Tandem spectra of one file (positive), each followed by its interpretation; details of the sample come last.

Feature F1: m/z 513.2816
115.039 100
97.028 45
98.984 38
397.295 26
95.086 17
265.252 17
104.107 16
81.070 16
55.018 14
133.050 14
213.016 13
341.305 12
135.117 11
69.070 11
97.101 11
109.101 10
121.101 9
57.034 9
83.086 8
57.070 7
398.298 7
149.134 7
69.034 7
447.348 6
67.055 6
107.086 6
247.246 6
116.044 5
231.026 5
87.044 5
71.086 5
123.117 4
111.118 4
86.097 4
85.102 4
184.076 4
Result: Small ions: 135.117 C10H15+, 121.101 C9H13+, 115.039 C5H7O3+, 109.101 C8H13+, 107.086 C8H11+, 104.107 C5H14NO+, 97.101 C7H13+, 95.086 C7H11+, 87.044 C4H7O2+, 83.086 C6H11+, 81.070 C6H9+, 69.070 C5H9+, 67.055 C5H7+, 57.070 C4H9+, 57.034 C3H5O+, 55.018 C3H3O+. Commonly read as 104.107 (choline), though other structures fit. Retention 309 s.

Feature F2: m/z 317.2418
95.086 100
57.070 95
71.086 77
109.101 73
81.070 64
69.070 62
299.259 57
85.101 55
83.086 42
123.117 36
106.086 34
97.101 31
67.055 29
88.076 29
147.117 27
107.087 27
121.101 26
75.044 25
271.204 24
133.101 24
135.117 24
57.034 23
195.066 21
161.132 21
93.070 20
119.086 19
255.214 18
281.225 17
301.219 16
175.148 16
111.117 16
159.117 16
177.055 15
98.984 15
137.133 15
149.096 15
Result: Small ions: 137.133 C10H17+, 123.117 C9H15+, 111.117 C8H15+, 109.101 C8H13+, 107.087 C8H11+, 106.086 C4H12NO2+, 97.101 C7H13+, 95.086 C7H11+, 93.070 C7H9+, 88.076 C4H10NO+, 85.101 C6H13+, 83.086 C6H11+, 81.070 C6H9+, 75.044 C3H7O2+, 71.086 C5H11+, 69.070 C5H9+, 67.055 C5H7+, 57.070 C4H9+, 57.034 C3H5O+. Tentative formulas, best first: C16H33N2O4+ (91% of fragment height). Retention 315 s.

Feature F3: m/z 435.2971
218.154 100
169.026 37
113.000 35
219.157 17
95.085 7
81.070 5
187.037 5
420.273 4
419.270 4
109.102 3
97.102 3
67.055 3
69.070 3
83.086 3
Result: The ion at 218.154 would be the monomer if this is a proton-bound dimer. Small ions: 95.085 C7H11+, 81.070 C6H9+. Retention 342 s.

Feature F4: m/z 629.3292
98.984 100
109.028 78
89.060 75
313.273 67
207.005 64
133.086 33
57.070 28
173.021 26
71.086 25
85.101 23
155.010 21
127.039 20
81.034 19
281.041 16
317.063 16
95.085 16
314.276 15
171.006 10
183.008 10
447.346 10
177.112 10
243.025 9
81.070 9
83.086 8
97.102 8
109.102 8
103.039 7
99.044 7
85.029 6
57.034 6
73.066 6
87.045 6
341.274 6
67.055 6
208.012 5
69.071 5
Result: Small ions: 109.102 C8H13+, 103.039 C4H7O3+, 97.102 C7H13+, 95.085 C7H11+, 89.060 C4H9O2+, 87.045 C4H7O2+, 85.101 C6H13+, 85.029 C4H5O2+, 83.086 C6H11+, 81.070 C6H9+, 73.066 C4H9O+, 71.086 C5H11+, 69.071 C5H9+, 67.055 C5H7+, 57.070 C4H9+, 57.034 C3H5O+. Commonly read as 89.060 (polyethylene glycol unit), though other structures fit. Tentative formulas, best first: C28H54O13P+ (97% of fragment height). Retention 321 s.

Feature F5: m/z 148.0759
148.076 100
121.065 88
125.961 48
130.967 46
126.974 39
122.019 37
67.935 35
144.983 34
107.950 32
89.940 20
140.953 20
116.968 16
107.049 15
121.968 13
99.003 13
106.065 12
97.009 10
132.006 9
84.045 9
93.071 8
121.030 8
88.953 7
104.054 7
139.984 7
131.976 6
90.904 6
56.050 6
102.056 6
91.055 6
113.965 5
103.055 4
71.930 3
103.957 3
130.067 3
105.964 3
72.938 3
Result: C9H10NO+; most likely C9H9NO as [M+H]+. No structure assigned. Some main peaks are unassigned, so the spectrum may be mixed. Retention 538 s.

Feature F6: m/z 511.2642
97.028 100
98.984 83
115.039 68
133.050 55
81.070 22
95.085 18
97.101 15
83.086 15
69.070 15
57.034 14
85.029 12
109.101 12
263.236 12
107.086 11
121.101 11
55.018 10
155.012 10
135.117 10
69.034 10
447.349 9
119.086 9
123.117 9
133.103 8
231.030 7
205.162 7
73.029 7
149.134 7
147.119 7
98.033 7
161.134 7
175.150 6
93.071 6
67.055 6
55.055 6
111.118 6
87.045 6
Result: Small ions: 135.117 C10H15+, 123.117 C9H15+, 121.101 C9H13+, 119.086 C9H11+, 115.039 C5H7O3+, 109.101 C8H13+, 107.086 C8H11+, 97.101 C7H13+, 95.085 C7H11+, 93.071 C7H9+, 87.045 C4H7O2+, 85.029 C4H5O2+, 83.086 C6H11+, 81.070 C6H9+, 73.029 C3H5O2+, 69.070 C5H9+, 67.055 C5H7+, 57.034 C3H5O+, 55.055 C4H7+, 55.018 C3H3O+. Tentative formulas, best first: C28H40NaO7+ (97% of fragment height). Retention 293 s.

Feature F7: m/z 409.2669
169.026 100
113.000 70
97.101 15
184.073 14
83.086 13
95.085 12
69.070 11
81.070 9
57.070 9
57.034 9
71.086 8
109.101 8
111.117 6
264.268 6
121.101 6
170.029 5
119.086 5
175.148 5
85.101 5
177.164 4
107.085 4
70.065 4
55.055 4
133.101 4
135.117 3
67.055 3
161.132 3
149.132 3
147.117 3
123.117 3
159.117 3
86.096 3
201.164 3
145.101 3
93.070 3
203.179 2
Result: C20H42O6P+; most likely C20H41O6P as [M+H]+. No structure assigned. (p = 0.87). Retention 329 s.
Peak formulas, by exact mass: m/z 177.164 C13H21+; m/z 175.148 C13H19+; m/z 169.026 C4H10O5P+; m/z 121.101 C9H13+; m/z 119.086 C9H11+; m/z 113.000 CH6O4P+; m/z 111.117 C8H15+; m/z 109.101 C8H13+; m/z 107.085 C8H11+; m/z 97.101 C7H13+; m/z 95.085 C7H11+; m/z 85.101 C6H13+; m/z 83.086 C6H11+; m/z 81.070 C6H9+; m/z 71.086 C5H11+; m/z 69.070 C5H9+; m/z 57.070 C4H9+; m/z 57.034 C3H5O+
Chance of each structure for C20H41O6P [M+H]+: CCCCCCCCCCCCCCCC1OCC(COP(=O)(O)OC)O1 (in silico), p=0.19; not listed, p=0.81

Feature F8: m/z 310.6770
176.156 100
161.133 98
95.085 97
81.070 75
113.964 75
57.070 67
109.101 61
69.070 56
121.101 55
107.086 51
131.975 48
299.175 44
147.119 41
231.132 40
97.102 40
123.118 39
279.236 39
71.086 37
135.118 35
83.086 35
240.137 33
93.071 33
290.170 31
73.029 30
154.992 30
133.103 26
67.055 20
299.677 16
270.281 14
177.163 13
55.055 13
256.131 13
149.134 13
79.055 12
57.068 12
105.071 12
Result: Small ions: 109.101 C8H13+, 107.086 C8H11+, 105.071 C8H9+, 97.102 C7H13+, 95.085 C7H11+, 93.071 C7H9+, 83.086 C6H11+, 81.070 C6H9+, 79.055 C6H7+, 73.029 C3H5O2+, 71.086 C5H11+, 69.070 C5H9+, 67.055 C5H7+, 57.070 C4H9+, 55.055 C4H7+. Retention 348 s.

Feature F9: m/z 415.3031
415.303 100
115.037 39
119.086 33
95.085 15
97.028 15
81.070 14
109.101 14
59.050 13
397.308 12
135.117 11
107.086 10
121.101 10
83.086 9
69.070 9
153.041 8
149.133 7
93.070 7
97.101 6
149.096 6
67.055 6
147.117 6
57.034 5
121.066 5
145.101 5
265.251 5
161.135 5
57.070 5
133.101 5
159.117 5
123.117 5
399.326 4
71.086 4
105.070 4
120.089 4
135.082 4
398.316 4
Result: Small ions: 159.117 C12H15+, 149.133 C11H17+, 147.117 C11H15+, 145.101 C11H13+, 135.117 C10H15+, 133.101 C10H13+, 123.117 C9H15+, 121.101 C9H13+, 119.086 C9H11+, 109.101 C8H13+, 107.086 C8H11+, 105.070 C8H9+, 97.101 C7H13+, 95.085 C7H11+, 93.070 C7H9+, 83.086 C6H11+, 81.070 C6H9+, 71.086 C5H11+, 69.070 C5H9+, 67.055 C5H7+, 59.050 C3H7O+, 57.070 C4H9+, 57.034 C3H5O+. Retention 316 s.

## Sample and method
Organism: Mus musculus
MS platform: Q-Exactive
Preparation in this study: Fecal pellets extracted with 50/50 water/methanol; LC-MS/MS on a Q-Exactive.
Run details: setting: In chamber; treatment: intermittent hypoxia (IHH); genotype: LDLR knockout; material: feces; latitude and longitude as deposited: 32.84 N, 117.26 W; dose: 4 weeks; extract: 50/50 water/methanol; medium: high-fat diet; time: collection 1; cage: 9
Dataset: Mouse Fecal Metabolites
